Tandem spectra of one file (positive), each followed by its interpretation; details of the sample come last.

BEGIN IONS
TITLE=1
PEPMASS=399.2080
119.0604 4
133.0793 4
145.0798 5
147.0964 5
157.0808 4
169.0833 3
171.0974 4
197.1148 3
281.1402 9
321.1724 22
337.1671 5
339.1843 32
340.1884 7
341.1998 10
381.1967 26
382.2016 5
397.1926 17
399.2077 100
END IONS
Mass differences fit H2O to 381.1967. Small ions: 119.0604 C7H7N2+. RT 3.9 min.

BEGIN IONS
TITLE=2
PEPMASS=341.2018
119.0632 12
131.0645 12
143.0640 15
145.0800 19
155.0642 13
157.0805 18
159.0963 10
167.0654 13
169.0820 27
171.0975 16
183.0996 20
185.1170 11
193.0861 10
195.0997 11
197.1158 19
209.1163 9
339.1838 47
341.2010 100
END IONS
No annotation. RT 3.9 min.

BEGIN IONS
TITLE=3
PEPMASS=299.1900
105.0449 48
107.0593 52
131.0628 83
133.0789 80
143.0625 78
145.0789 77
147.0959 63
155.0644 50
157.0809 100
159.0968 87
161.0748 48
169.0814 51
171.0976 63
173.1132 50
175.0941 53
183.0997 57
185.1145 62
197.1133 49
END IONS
No confident match or formula. RT 4.0 min.

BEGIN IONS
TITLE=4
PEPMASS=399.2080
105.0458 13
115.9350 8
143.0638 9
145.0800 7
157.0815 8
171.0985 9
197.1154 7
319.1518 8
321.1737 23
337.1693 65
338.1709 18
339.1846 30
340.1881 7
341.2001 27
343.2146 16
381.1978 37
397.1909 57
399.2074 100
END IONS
Mass differences fit H2O to 381.1978. RT 4.0 min.

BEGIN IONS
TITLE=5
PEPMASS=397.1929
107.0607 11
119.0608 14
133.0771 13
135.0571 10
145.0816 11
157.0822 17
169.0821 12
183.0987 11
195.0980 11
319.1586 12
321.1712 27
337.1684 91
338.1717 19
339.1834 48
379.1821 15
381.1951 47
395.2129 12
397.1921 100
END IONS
Mass differences fit H2O to 379.1821. Small ions: 119.0608 C7H7N2+, 107.0607 C6H7N2+. RT 4.0 min.

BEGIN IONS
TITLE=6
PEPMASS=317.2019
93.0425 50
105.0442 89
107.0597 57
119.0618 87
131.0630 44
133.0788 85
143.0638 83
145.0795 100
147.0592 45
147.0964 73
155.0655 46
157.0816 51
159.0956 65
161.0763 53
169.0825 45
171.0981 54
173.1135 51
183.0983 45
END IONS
Small ions: 105.0442 C6H5N2+. RT 4.0 min.

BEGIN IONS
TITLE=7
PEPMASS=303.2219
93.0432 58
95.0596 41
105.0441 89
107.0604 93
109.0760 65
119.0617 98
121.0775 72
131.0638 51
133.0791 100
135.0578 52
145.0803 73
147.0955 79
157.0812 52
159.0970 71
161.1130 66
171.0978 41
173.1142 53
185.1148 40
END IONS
Not annotated. RT 4.0 min.

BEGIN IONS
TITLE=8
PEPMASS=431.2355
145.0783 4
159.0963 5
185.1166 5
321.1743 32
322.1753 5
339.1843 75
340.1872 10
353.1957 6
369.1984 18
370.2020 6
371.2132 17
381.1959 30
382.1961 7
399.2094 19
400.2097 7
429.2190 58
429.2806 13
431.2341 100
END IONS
Mass differences fit CH4O to 399.2094, C2H4O2 to 371.2132. RT 4.0 min.

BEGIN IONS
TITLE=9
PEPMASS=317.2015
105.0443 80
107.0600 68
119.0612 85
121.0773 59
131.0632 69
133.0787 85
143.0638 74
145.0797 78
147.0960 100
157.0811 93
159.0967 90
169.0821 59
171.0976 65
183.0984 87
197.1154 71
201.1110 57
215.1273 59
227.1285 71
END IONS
Small ions: 107.0600 C6H7N2+, 105.0443 C6H5N2+. RT 4.0 min.

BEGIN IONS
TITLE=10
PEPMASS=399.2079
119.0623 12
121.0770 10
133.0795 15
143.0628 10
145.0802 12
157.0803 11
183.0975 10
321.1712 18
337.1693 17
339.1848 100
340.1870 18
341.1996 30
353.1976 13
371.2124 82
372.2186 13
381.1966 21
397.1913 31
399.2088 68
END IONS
Mass differences fit H2O to 381.1966, CO to 371.2124, C2H4O2 to 339.1848. RT 4.0 min.

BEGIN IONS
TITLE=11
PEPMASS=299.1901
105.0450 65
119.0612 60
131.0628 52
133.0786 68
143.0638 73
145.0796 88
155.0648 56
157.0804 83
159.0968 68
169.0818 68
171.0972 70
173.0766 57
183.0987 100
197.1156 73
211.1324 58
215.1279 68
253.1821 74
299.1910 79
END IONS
Unassigned. RT 4.1 min.

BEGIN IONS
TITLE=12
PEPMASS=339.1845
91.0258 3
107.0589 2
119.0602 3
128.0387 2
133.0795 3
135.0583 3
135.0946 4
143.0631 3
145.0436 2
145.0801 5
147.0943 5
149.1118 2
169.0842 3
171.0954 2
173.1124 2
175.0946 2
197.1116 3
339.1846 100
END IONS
Small ions: 119.0602 C7H7N2+. RT 4.1 min.

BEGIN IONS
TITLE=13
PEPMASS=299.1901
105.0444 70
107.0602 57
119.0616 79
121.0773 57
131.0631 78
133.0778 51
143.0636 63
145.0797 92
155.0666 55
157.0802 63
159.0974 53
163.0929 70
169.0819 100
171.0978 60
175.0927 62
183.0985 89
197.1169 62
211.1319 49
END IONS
Small ions: 107.0602 C6H7N2+. RT 4.2 min.

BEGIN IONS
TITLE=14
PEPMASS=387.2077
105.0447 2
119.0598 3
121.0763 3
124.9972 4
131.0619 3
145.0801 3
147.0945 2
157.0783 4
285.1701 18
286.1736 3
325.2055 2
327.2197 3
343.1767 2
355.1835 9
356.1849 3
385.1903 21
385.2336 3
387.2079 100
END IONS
Small ions: 121.0763 C7H9N2+, 119.0598 C7H7N2+, 105.0447 C6H5N2+. RT 4.2 min.

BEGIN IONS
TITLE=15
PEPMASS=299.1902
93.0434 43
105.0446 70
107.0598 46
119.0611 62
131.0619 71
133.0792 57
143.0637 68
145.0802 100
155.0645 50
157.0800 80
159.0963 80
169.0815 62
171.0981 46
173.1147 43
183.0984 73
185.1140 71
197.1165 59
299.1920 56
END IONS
Small ions: 107.0598 C6H7N2+. RT 4.2 min.

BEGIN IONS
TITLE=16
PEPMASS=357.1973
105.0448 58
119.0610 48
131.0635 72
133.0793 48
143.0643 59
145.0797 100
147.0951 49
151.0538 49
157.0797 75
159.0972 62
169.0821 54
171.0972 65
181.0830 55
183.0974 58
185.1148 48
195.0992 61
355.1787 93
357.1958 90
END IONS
Small ions: 105.0448 C6H5N2+. RT 4.2 min.

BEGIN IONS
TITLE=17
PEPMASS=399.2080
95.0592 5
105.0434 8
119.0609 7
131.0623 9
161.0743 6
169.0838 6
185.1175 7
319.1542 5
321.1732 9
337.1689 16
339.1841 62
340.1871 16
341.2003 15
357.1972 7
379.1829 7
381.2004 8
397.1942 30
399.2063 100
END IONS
Mass differences fit C2H2O to 357.1972. Small ions: 119.0609 C7H7N2+. RT 4.2 min.

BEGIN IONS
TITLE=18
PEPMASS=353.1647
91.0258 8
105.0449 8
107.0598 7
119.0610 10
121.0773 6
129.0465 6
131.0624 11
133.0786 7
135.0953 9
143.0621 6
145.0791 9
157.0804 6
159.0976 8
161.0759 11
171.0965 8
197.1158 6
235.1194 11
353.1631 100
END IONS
Small ions: 107.0598 C6H7N2+, 105.0449 C6H5N2+. RT 4.2 min.

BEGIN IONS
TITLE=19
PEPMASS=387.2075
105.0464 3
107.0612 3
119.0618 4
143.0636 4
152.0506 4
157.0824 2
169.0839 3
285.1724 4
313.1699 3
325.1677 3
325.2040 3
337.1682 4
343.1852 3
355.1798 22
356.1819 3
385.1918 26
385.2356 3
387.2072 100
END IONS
Mass differences fit CH4O to 355.1798. RT 4.2 min.

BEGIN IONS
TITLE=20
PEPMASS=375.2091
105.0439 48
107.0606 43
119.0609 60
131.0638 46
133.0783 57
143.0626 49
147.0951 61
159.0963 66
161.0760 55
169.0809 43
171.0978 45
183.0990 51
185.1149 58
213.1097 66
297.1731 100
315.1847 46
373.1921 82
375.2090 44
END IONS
Small ions: 119.0609 C7H7N2+, 107.0606 C6H7N2+. RT 4.2 min.

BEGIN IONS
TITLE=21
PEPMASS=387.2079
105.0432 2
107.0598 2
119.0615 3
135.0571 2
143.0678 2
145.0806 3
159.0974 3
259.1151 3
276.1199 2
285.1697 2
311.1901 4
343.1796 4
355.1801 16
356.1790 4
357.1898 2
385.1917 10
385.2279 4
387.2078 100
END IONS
Mass differences fit CH4O to 355.1801. Small ions: 107.0598 C6H7N2+. RT 4.2 min.

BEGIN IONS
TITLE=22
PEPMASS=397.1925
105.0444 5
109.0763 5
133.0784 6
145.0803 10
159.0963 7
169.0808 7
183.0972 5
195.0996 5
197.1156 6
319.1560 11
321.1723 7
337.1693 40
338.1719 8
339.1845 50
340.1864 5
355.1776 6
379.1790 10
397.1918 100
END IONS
Small ions: 109.0763 C6H9N2+, 105.0444 C6H5N2+. Candidate ion formulas, none certain: C26H25N2O2+ (41% of fragment height). RT 4.2 min.

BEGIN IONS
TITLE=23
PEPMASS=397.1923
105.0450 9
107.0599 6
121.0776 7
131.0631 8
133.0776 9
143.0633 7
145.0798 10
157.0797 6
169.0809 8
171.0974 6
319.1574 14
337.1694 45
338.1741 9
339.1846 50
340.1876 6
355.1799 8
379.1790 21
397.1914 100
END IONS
Mass differences fit C2H2O to 355.1799, C2H4O2 to 337.1694. Small ions: 107.0599 C6H7N2+, 105.0450 C6H5N2+. RT 4.3 min.

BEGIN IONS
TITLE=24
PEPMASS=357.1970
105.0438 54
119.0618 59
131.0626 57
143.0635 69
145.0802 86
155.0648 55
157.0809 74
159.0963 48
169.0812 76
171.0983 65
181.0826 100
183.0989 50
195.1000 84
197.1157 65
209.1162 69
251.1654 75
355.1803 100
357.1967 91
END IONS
Unassigned. RT 4.3 min.

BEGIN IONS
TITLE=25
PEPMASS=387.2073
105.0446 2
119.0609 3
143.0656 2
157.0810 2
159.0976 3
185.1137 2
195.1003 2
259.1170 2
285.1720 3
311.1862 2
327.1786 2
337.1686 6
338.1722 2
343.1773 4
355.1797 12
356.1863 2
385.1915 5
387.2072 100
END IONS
Mass differences fit CH4O to 355.1797. Small ions: 119.0609 C7H7N2+, 105.0446 C6H5N2+. RT 4.3 min.

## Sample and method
Organism or sample type: Sarcophyton glaucum
MS platform: maXis
Extract: dichloromethane-methanol (1:1)
Material: soft coral crude extract
Latitude and longitude as deposited: 7.18 N, 134.36 E
Method: C18 reverse phase, ESI positive, maXis
Setting: Wonder Channel
Strain: S. glaucum clade F
Data set: Sarcophyton coral samples from Palau
Repository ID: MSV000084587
